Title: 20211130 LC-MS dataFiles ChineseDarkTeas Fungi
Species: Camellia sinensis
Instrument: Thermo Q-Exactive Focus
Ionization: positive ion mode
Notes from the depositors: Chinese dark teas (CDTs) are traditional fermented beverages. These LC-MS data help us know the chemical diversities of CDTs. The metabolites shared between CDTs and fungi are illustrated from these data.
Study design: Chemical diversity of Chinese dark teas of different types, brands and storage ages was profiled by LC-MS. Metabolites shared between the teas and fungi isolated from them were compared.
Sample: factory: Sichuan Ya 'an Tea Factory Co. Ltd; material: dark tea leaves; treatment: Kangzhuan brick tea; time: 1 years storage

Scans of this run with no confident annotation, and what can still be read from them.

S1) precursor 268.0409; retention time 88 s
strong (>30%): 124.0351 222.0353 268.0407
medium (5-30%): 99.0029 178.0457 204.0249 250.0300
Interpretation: Precursor loses H2O to 250.0300, CH2O2 to 222.0353, CH2O2 + H2O to 204.0249.

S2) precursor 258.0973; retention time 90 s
strong (>30%): 96.0445 [C5H6NO+] 258.0976 [C11H16NO6+ (precursor)]
medium (5-30%): 126.0551 [C6H8NO2+] 126.0663 155.0674 171.0630
weak (<5%): 73.0286 104.1071 108.0446 [C6H6NO+] 162.0359
Interpretation: Tentative composition C11H16NO6+. Another ion of the same compound would help confirm this. Confidence 0.54.

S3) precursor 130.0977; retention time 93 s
strong (>30%): 70.0654 [C4H8N+ (loss of CH4N2O)] 84.0810
medium (5-30%): 71.0494 [C4H7O+ (loss of CH5N3)] 112.0872 [C5H10N3+ (loss of H2O)] 130.0976 [C5H12N3O+ (precursor)]
weak (<5%): 60.0562 97.0079 98.0716
Interpretation: Likely formula C5H11N3O ([M+H]+, ion C5H12N3O+). Confidence 0.85.
Ranked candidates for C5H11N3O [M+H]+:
- 4-guanidinobutanal, N=C(N)NCCCC=O (30%)
- 2-hydroxypyrrolidine-1-carboximidamide, N=C(N)N1CCCC1O (15%)
- none of these (55%)

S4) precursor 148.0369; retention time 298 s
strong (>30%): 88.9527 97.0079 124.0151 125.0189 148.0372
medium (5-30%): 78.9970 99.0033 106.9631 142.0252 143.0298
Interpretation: Composition C6H7NNaO2+; not identified further. Another ion of the same compound would help confirm this. Some main peaks are unassigned, so the spectrum may be mixed.

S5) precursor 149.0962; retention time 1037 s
strong (>30%): 121.0286 149.0963 [C10H13O+ (precursor)]
medium (5-30%): 65.0390 [C5H5+ (loss of C5H8O)] 91.0543 [C7H7+ (loss of C3H6O)] 93.0701 [C7H9+ (loss of C3H4O)] 103.0544 [C8H7+ (loss of C2H6O)] 105.0702 [C8H9+ (loss of C2H4O)] 121.0397 121.1009 [C9H13+ (loss of CO)] 131.0493
Interpretation: Composition C10H13O+; not identified further. Confidence 1.00.
